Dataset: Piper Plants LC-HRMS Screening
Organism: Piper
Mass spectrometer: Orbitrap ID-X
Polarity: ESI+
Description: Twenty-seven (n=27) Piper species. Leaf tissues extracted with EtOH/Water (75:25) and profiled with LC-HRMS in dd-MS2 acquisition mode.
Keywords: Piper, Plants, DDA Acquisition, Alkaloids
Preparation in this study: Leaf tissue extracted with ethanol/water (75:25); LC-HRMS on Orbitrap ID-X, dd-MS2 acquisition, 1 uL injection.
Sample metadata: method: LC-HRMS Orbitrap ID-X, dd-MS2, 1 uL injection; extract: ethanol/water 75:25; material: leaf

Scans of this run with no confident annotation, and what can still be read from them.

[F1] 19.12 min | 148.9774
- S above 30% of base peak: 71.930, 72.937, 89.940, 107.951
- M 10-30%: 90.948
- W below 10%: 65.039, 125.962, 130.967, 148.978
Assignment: Reads as inorganic or metal-containing ion. Confidence 0.80.

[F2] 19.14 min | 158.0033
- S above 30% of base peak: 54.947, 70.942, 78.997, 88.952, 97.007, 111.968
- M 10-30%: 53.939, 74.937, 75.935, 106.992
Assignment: Reads as inorganic or metal-containing ion. Confidence 0.80.

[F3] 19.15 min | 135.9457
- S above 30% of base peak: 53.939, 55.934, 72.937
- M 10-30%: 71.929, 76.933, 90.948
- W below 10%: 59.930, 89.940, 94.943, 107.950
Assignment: Reads as inorganic or metal-containing ion. Confidence 0.80.

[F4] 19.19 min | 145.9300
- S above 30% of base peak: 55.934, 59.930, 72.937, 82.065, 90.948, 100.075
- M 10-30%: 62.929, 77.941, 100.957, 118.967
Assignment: Reads as inorganic or metal-containing ion. Confidence 0.80.

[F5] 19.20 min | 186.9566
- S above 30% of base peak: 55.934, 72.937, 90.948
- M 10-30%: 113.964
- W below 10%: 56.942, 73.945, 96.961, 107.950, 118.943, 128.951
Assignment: Reads as inorganic or metal-containing ion. Confidence 0.80.

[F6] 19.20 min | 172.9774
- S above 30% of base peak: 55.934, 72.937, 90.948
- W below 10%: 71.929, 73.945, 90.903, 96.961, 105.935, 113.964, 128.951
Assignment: Reads as inorganic or metal-containing ion. Confidence 0.80.

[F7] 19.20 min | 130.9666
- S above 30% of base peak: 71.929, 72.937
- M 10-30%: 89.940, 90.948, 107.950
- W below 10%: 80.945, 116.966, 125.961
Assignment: Reads as inorganic or metal-containing ion. Confidence 0.80.

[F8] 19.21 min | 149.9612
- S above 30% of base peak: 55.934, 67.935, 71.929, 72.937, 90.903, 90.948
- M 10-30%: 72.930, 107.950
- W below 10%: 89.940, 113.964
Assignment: Reads as inorganic or metal-containing ion. Confidence 0.80.

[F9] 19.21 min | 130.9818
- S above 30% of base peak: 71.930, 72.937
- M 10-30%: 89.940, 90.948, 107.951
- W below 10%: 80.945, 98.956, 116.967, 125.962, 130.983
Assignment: Reads as inorganic or metal-containing ion. Confidence 0.80.

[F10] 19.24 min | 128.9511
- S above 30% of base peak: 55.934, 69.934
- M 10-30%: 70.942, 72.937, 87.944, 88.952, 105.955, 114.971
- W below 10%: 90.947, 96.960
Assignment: Reads as inorganic or metal-containing ion. Confidence 0.80.

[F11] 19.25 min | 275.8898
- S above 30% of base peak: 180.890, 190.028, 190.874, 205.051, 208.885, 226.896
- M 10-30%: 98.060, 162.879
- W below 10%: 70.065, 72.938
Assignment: Reads as inorganic or metal-containing ion. This scan alone may not settle the call. Confidence 0.78.

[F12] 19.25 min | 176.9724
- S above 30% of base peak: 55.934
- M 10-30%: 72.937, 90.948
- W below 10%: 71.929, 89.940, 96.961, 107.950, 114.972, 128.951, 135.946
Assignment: Reads as inorganic or metal-containing ion. Confidence 0.80.

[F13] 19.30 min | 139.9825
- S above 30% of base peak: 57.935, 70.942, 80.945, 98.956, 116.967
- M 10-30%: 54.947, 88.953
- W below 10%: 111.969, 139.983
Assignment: Reads as inorganic or metal-containing ion. Confidence 0.80.
